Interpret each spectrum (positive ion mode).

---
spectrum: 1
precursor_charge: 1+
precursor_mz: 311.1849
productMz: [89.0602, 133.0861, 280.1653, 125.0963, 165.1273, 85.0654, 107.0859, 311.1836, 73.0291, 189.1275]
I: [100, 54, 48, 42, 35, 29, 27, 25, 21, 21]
ann: [null, null, null, "C8H13O+", "C11H17O+", "C5H9O+", "C8H11+", "C17H27O5+ (precursor)", "C3H5O2+", "C13H17O+"]
Annotation: Best ion formula, uncertain: C17H27O5+. A better scan would help confirm this. tR 2.8 min.

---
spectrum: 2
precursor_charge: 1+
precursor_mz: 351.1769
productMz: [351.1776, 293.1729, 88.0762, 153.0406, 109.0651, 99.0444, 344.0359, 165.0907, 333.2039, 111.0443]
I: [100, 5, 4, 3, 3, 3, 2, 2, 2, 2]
ann: ["C17H28NaO6+ (precursor)", "C15H26NaO4+ loss of C2H2O2", null, "C4H9O6+", "C7H9O+", "C5H7O2+", null, "C10H13O2+", null, "C6H7O2+"]
Annotation: Best ion formula, uncertain: C17H28NaO6+. A better scan would help confirm this. tR 2.9 min.

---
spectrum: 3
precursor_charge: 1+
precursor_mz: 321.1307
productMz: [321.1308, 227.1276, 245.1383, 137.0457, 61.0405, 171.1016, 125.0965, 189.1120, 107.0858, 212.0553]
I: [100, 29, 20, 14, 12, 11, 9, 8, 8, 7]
ann: ["C15H22NaO6+ (precursor)", "C12H19O4+ loss of C3H3NaO2", "C12H21O5+ loss of C3HNaO", "C4H9O5+", null, "C9H15O3+", "C8H13O+", "C9H17O4+", "C8H11+", null]
Annotation: Likely formula C15H22O6 ([M+Na]+, ion C15H22NaO6+). This ion alone may not settle the call. tR 2.9 min.

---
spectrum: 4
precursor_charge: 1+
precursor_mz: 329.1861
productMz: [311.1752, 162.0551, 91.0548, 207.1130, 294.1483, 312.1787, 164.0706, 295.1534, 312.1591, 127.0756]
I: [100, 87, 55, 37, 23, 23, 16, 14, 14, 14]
ann: [null, "C9H8NO2+", "C7H7+ benzyl/tropylium", "C11H15N2O2+", null, null, "C9H10NO2+", null, null, "C7H11O2+"]
Annotation: C19H24N2O3, seen as [M+H]+; assigned to labetalol, CC(CCc1ccccc1)NCC(O)c1ccc(O)c(C(N)=O)c1. tR 3.1 min.
Structure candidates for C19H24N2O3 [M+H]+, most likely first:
  93% labetalol, CC(CCc1ccccc1)NCC(O)c1ccc(O)c(C(N)=O)c1
  7% not listed

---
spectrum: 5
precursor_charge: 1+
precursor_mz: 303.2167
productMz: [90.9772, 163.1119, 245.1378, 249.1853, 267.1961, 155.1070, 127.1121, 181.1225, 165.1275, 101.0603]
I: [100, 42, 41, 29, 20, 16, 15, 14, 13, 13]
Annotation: Best ion formula, uncertain: C16H31O5+. tR 3.1 min.

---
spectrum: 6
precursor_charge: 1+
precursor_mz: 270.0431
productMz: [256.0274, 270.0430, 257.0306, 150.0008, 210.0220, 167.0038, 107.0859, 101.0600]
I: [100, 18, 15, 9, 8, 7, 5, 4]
ann: ["C10H10NO5S+ loss of CH2", "C11H12NO5S+ (precursor)", null, "C7H4NOS+", "C9H8NO3S+ loss of C2H4O2", null, "C8H11+", "C5H9O2+"]
Annotation: Likely formula C11H11NO5S ([M+H]+, ion C11H12NO5S+). tR 3.6 min.

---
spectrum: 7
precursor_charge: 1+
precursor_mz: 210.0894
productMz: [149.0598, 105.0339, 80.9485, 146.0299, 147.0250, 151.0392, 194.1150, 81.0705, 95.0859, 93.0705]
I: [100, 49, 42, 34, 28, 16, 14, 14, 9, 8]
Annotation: Low-mass fragments fit 151.0392 C8H7O3+, 95.0859 C7H11+, 93.0705 C7H9+, 81.0705 C6H9+. tR 4.4 min.

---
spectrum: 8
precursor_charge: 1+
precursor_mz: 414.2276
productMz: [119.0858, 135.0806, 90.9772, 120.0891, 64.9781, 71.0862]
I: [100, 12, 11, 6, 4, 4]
ann: ["C9H11+", "C9H11O+", null, null, null, "C5H11+"]
Annotation: Likely formula C24H28O5 ([M+NH4]+, ion C24H32NO5+). tR 5.6 min.

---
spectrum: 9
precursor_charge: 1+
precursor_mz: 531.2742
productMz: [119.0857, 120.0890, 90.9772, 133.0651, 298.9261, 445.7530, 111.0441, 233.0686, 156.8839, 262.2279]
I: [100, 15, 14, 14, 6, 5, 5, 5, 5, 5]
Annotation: Low-mass fragments fit 119.0857 C9H11+. Candidate ion formulas, none certain: C33H39O6+ (42% of fragment height). tR 6.7 min.

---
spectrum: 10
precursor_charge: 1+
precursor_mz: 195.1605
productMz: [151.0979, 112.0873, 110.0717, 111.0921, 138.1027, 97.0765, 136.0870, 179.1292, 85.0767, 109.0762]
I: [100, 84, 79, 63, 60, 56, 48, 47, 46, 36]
ann: ["C7H11N4+ loss of C3H8", "C5H10N3+ loss of C5H9N", "C5H8N3+ loss of C5H11N", "C6H11N2+ loss of C4H8N2", "C7H12N3+ loss of C3H7N", "C5H9N2+ loss of C5H10N2", "C7H10N3+ loss of C3H9N", "C9H15N4+ loss of CH4", "C4H9N2+", "C6H9N2+ loss of C4H10N2"]
Annotation: Best ion formula, uncertain: C10H19N4+. tR 8.1 min.

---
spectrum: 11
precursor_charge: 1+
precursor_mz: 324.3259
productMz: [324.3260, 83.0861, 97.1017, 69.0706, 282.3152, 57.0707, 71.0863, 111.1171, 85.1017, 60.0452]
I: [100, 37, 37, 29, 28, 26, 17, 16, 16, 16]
ann: ["C21H42NO+ (precursor)", "C6H11+", "C7H13+", "C5H9+", null, "C4H9+", "C5H11+", "C8H15+", "C6H13+", "C2H6NO+"]
Annotation: Best ion formula, uncertain: C21H42NO+. tR 8.2 min.
Structure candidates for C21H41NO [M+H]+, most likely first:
  11% CCCCCCCCC=CCCCCCCCCCNC(C)=O (in silico)
  89% not listed

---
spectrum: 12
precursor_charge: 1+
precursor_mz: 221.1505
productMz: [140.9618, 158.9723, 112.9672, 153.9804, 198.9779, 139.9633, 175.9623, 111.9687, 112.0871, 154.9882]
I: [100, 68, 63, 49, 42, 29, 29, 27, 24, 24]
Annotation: Low-mass fragments fit 112.0871 C5H10N3+. tR 8.3 min.

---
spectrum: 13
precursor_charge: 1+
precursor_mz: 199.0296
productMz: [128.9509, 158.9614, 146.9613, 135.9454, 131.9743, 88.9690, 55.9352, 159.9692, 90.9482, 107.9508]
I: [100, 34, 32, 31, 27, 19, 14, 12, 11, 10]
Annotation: Likely inorganic or metal-containing ion. tR 8.5 min.

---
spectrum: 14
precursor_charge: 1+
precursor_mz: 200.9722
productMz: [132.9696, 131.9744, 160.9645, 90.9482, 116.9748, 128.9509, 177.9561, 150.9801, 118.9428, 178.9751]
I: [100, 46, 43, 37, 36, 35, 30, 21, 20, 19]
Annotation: Probably not a sample metabolite as such: iron adduct ion, FeC5H7NO4+. tR 9.2 min.

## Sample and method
Species named by the depositors: Homo sapiens
Acquired on: Q Exactive
Study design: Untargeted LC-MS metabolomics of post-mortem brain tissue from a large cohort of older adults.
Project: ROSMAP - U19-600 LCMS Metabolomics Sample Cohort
Tags: brain
